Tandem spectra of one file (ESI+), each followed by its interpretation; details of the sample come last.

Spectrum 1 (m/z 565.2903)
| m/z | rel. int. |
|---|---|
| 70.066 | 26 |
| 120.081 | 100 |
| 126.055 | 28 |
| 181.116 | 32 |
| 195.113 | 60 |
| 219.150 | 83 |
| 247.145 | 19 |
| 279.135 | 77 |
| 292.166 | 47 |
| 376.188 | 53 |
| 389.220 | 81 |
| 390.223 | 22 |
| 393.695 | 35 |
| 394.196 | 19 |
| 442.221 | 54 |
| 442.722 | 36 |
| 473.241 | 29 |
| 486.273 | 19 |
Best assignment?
Small ions: 120.081 C8H10N+, 70.066 C4H8N+. Often a marker: 120.081 (phenylalanine immonium), 70.066 (proline immonium); isomers are possible. Observed at 3.7 min.

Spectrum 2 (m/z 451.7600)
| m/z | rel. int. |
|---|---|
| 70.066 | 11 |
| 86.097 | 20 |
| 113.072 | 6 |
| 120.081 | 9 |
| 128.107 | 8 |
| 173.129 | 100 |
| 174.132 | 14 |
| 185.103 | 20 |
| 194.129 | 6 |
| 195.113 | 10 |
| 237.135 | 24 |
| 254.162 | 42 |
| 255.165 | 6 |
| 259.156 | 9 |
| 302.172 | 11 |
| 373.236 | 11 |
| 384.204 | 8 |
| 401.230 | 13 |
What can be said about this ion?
Small ions: 120.081 C8H10N+, 113.072 C5H9N2O+, 86.097 C5H12N+, 70.066 C4H8N+. Often a marker: 86.097 (leucine or isoleucine immonium); isomers are possible. Observed at 3.7 min.

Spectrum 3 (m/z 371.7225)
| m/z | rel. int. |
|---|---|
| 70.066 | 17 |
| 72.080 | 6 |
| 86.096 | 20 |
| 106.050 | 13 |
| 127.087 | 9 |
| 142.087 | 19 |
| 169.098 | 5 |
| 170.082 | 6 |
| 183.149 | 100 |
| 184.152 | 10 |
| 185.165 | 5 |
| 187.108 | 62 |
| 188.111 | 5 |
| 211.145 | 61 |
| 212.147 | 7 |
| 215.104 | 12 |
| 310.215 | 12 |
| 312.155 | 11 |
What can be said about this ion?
Small ions: 106.050 C3H8NO3+, 86.096 C5H12N+, 72.080 C4H10N+, 70.066 C4H8N+. Often a marker: 86.096 (leucine or isoleucine immonium), 70.066 (proline immonium); isomers are possible. Observed at 3.7 min.

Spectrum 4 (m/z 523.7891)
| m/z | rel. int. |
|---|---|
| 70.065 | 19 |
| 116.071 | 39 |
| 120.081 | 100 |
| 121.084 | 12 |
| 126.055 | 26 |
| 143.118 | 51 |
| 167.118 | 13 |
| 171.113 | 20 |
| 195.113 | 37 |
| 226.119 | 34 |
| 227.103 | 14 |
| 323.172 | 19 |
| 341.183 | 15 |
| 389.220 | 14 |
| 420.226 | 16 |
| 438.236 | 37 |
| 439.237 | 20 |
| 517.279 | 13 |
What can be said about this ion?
Small ions: 120.081 C8H10N+, 116.071 C5H10NO2+, 70.065 C4H8N+. Often a marker: 120.081 (phenylalanine immonium), 70.065 (proline immonium); isomers are possible. Observed at 3.8 min.

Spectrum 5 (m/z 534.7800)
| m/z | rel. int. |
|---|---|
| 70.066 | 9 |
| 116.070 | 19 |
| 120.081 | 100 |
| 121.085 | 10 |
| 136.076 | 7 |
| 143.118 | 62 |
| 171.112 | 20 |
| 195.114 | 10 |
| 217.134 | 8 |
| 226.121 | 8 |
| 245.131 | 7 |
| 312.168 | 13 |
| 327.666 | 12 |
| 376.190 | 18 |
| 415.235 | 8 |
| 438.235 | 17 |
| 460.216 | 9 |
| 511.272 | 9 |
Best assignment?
Small ions: 120.081 C8H10N+, 116.070 C5H10NO2+, 70.066 C4H8N+. Often a marker: 120.081 (phenylalanine immonium); isomers are possible. Observed at 3.8 min.

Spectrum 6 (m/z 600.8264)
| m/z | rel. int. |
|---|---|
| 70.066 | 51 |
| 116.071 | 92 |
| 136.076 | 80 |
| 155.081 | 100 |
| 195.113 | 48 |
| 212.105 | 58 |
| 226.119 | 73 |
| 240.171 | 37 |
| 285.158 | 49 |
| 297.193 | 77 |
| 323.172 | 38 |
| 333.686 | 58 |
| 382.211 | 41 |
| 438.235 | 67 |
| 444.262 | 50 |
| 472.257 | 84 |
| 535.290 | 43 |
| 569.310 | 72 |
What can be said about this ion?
Small ions: 116.071 C5H10NO2+, 70.066 C4H8N+. Often a marker: 70.066 (proline immonium); isomers are possible. Observed at 3.8 min.

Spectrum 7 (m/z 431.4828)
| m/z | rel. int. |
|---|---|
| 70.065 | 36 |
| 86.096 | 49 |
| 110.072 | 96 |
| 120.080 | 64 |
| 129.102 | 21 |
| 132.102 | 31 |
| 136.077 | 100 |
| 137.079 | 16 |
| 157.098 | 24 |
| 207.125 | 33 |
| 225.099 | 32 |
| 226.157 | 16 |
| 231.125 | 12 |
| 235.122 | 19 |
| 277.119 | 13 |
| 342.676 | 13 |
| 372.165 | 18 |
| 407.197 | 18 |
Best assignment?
Small ions: 136.077 C8H10NO+, 86.096 C5H12N+, 70.065 C4H8N+. Often a marker: 136.077 (tyrosine immonium), 86.096 (leucine or isoleucine immonium), 70.065 (proline immonium); isomers are possible. Observed at 3.8 min.

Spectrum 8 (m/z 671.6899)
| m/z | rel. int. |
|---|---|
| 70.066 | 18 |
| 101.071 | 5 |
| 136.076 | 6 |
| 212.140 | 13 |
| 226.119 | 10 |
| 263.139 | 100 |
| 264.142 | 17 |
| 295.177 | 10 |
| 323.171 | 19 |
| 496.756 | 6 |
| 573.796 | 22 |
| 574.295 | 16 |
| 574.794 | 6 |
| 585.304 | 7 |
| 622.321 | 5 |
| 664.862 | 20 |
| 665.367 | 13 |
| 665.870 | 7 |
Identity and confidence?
Small ions: 101.071 C4H9N2O+, 70.066 C4H8N+. Often a marker: 70.066 (proline immonium); isomers are possible. Observed at 3.9 min.

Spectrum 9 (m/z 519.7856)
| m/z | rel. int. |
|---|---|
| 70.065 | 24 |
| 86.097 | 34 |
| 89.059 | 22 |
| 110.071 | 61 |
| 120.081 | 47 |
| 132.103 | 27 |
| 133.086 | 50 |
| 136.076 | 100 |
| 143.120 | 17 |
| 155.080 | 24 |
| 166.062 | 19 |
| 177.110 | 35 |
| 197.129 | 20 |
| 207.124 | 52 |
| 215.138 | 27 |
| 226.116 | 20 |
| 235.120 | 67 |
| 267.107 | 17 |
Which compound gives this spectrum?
Small ions: 132.103 C6H14NO2+, 120.081 C8H10N+, 89.059 C4H9O2+, 86.097 C5H12N+, 70.065 C4H8N+. Often a marker: 120.081 (phenylalanine immonium), 89.059 (polyethylene glycol unit), 86.097 (leucine or isoleucine immonium); isomers are possible. Observed at 3.9 min.

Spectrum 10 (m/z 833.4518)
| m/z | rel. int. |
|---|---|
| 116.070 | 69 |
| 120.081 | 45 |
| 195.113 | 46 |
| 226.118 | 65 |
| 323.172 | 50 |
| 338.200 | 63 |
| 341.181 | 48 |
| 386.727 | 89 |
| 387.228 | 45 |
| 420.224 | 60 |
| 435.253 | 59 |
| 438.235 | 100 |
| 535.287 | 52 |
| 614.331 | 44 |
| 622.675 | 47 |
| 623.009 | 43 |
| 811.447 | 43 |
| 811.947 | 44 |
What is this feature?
Small ions: 120.081 C8H10N+, 116.070 C5H10NO2+. Often a marker: 120.081 (phenylalanine immonium); isomers are possible. Observed at 4.0 min.

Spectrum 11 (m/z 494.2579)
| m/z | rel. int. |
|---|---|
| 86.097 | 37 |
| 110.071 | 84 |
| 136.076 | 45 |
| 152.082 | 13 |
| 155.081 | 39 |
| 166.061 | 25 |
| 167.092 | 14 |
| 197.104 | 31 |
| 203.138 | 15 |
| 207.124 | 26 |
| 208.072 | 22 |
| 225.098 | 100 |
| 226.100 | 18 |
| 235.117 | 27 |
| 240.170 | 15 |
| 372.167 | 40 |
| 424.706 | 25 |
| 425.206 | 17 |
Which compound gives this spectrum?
Small ions: 86.097 C5H12N+. Often a marker: 86.097 (leucine or isoleucine immonium); isomers are possible. Observed at 4.0 min.

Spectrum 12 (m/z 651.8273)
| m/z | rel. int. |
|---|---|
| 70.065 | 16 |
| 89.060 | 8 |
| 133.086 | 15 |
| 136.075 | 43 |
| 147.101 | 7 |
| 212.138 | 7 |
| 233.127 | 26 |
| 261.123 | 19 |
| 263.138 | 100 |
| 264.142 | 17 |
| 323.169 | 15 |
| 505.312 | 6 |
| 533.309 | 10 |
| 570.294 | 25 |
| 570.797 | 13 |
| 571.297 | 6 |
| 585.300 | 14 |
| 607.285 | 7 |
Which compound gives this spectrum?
Small ions: 89.060 C4H9O2+, 70.065 C4H8N+. Often a marker: 70.065 (proline immonium); isomers are possible. Observed at 4.1 min.

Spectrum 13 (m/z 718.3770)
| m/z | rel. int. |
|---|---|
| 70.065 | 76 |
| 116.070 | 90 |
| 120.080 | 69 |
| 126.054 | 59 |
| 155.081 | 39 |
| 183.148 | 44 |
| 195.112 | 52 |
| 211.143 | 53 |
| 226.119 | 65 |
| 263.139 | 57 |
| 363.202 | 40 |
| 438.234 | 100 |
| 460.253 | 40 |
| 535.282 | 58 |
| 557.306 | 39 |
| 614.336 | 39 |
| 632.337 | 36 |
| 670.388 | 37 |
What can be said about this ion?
Small ions: 116.070 C5H10NO2+, 70.065 C4H8N+. Often a marker: 70.065 (proline immonium); isomers are possible. Observed at 4.1 min.

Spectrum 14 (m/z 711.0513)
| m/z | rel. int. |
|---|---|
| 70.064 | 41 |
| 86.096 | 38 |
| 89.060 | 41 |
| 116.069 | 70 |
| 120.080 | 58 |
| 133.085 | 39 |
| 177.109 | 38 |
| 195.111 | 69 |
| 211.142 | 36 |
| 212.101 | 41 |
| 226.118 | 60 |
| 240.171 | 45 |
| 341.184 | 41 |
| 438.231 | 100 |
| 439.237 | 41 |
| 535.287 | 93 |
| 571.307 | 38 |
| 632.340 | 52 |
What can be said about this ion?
Small ions: 116.069 C5H10NO2+, 89.060 C4H9O2+, 86.096 C5H12N+, 70.064 C4H8N+. Often a marker: 89.060 (polyethylene glycol unit), 86.096 (leucine or isoleucine immonium), 70.064 (proline immonium); isomers are possible. Observed at 4.2 min.

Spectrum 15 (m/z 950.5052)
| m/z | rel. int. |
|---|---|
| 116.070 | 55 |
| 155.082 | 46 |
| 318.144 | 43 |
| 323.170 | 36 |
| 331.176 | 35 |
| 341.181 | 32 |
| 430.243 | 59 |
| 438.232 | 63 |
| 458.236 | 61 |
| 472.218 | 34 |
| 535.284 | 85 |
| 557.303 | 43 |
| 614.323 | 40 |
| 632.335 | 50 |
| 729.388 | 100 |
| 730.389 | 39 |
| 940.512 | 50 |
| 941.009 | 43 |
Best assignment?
Small ions: 116.070 C5H10NO2+. Observed at 4.3 min.

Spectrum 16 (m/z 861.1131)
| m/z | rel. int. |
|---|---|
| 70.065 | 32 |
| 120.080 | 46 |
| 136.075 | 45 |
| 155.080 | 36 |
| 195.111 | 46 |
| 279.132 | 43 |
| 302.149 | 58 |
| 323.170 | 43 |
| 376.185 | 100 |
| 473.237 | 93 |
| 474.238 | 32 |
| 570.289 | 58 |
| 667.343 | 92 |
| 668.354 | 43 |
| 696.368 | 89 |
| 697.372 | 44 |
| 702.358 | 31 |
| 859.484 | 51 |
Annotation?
Small ions: 70.065 C4H8N+. Often a marker: 70.065 (proline immonium); isomers are possible. Observed at 4.5 min.

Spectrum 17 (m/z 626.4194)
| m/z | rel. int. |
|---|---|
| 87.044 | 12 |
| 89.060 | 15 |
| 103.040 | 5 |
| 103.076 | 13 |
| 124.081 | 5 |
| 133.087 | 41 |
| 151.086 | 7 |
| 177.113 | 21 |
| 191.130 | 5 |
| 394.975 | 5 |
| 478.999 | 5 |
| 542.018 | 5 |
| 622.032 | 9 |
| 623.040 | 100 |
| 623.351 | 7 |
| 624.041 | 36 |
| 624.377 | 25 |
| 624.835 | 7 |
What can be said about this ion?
Small ions: 103.076 C5H11O2+, 89.060 C4H9O2+, 87.044 C4H7O2+. Often a marker: 89.060 (polyethylene glycol unit); isomers are possible. Observed at 5.2 min.

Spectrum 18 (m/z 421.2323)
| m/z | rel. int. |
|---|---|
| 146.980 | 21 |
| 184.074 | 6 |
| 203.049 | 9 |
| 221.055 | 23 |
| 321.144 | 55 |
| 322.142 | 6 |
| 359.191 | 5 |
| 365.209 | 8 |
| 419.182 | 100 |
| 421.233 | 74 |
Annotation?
The ion is C18H39NaO7P+. Observed at 6.8 min.

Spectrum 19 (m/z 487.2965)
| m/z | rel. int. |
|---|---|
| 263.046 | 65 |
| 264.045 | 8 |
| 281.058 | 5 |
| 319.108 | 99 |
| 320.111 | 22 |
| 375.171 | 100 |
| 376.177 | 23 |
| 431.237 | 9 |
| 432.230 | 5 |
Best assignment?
Tentatively CC(C)(C)c1cc2c(c(C(C)(C)C)c1)OP(=O)(O)Oc1c(cc(C(C)(C)C)cc1C(C)(C)C)C2 (C29H43O4P, [M+H]+). Likely class: Organic phosphoric acids and derivatives. Observed at 7.6 min.
Structure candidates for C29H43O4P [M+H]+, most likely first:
  CC(C)(C)c1cc2c(c(C(C)(C)C)c1)OP(=O)(O)Oc1c(cc(C(C)(C)C)cc1C(C)(C)C)C2 (58%)
  other (42%)
Assigned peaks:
  263.046 = C13H12O4P+
  319.108 = C17H20O4P+
  375.171 = C21H28O4P+
  431.237 = C25H36O4P+

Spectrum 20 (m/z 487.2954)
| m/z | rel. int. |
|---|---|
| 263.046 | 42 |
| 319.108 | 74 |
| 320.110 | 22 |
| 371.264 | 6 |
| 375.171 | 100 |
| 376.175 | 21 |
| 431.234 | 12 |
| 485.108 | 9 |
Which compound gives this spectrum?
Tentatively CC(C)(C)c1cc2c(c(C(C)(C)C)c1)OP(=O)(O)Oc1c(cc(C(C)(C)C)cc1C(C)(C)C)C2 (C29H43O4P, [M+H]+). Likely class: Organic phosphoric acids and derivatives. Observed at 7.7 min.
Structure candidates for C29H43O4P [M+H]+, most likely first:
  CC(C)(C)c1cc2c(c(C(C)(C)C)c1)OP(=O)(O)Oc1c(cc(C(C)(C)C)cc1C(C)(C)C)C2 (53%)
  CC(C)(C)c1ccc2c(C(C)(C)C)c1Cc1c(C(C)(C)C)ccc(c1C(C)(C)C)OP(=O)(O)O2 (4%)
  COP1(=O)Oc2c(cc(C(C)(C)C)cc2C(C)(C)C)-c2cc(C(C)(C)C)cc(C(C)(C)C)c2O1 (4%)
  CC(C)(C)c1cc2c(c(C(C)(C)C)c1)Cc1c(cc(C(C)(C)C)cc1C(C)(C)C)OP(=O)(O)O2 (4%)
  other (35%)
Assigned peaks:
  263.046 = C13H12O4P+
  319.108 = C17H20O4P+
  375.171 = C21H28O4P+
  431.234 = C25H36O4P+

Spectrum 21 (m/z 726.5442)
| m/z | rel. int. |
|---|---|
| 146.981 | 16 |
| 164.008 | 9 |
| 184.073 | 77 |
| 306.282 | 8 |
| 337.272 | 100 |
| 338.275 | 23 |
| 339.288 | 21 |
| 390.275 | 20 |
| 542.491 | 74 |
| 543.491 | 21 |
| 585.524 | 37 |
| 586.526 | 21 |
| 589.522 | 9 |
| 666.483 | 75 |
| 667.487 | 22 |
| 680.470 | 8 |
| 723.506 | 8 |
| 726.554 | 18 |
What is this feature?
Best ion formula, uncertain: C41H77NO7P+. Likely class: Glycerophospholipids. This scan alone may not settle the call. Observed at 8.0 min.
Assigned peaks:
  184.073 = C5H15NO4P+
  337.272 = C21H37O3+
  339.288 = C21H39O3+
  390.275 = C20H41NO4P+
  542.491 = C36H64NO2+
  585.524 = C39H69O3+
  589.522 = C38H69O4+
  666.483 = C38H69NO6P+

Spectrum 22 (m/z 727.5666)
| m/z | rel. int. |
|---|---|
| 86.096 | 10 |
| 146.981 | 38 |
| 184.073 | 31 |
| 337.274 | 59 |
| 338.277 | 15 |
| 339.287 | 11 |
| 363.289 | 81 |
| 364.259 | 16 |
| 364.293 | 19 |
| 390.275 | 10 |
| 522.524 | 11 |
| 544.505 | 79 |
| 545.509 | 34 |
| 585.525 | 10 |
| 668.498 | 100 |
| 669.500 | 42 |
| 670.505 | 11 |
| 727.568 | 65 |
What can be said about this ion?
Likely formula C39H81N2O6P ([M+Na]+, ion C39H81N2NaO6P+). This scan alone may not settle the call. Observed at 8.8 min.
Assigned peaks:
  86.096 = C5H12N+
  522.524 = C34H68NO2+
  668.498 = C36H72NNaO6P+
  727.568 = precursor

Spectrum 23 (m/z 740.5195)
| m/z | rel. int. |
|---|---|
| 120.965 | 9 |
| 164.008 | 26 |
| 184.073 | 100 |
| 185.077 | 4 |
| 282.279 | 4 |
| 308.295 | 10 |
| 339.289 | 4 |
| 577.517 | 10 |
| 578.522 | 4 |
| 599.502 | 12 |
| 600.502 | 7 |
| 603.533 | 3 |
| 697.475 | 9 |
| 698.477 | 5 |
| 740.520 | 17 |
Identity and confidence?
Best ion formula, uncertain: C39H76NNaO8P+. Likely class: Glycerophospholipids. Observed at 9.3 min.
Assigned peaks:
  164.008 = C2H8NNaO4P+
  308.295 = C20H38NO+
  599.502 = C37H68NaO4+
  600.502 = C38H66NO4+
  697.475 = C37H71NaO8P+
  698.477 = C36H70NNaO8P+
  740.520 = precursor

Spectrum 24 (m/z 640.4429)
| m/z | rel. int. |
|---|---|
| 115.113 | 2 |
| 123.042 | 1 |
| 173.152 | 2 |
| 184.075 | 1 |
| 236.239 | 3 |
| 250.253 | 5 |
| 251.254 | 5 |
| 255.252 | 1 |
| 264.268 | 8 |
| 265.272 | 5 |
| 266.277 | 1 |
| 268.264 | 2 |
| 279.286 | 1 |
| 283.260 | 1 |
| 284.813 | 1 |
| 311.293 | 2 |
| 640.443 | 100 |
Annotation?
Best ion formula, uncertain: C35H62NO9+. This scan alone may not settle the call. Observed at 9.6 min.
Assigned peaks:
  115.113 = C7H15O+
  173.152 = C10H21O2+
  184.075 = C12H10NO+
  250.253 = C17H32N+
  264.268 = C18H34N+
  268.264 = C17H34NO+
  283.260 = C18H35O2+
  311.293 = C20H39O2+
  640.443 = precursor

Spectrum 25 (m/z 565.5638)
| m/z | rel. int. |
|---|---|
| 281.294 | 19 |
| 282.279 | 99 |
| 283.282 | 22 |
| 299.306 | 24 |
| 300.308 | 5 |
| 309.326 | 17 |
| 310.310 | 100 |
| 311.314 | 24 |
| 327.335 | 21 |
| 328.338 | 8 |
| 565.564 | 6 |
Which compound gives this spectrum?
[M+H]+ of C36H72N2O2; probably N-[2-(hexadecanoylamino)ethyl]octadecanamide, CCCCCCCCCCCCCCCCCC(=O)NCCNC(=O)CCCCCCCCCCCCCCC or a near isomer. Likely class: Fatty Acyls. Observed at 9.8 min.
Structure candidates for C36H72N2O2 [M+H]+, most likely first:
  N-[2-(hexadecanoylamino)ethyl]octadecanamide, CCCCCCCCCCCCCCCCCC(=O)NCCNC(=O)CCCCCCCCCCCCCCC (73%)
  other (27%)
Assigned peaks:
  281.294 = C18H37N2+
  282.279 = C18H36NO+
  299.306 = C18H39N2O+
  309.326 = C20H41N2+
  310.310 = C20H40NO+
  327.335 = C20H43N2O+
  565.564 = precursor

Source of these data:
Organism: Homo sapiens
Acquired on: maXis
Preparation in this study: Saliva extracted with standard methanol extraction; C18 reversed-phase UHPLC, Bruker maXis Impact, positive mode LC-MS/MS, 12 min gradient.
Sample metadata: extract: methanol; time: time point 5; material: saliva
Title: SEED - Saliva Metabolomics
Tags: SEED, Saliva
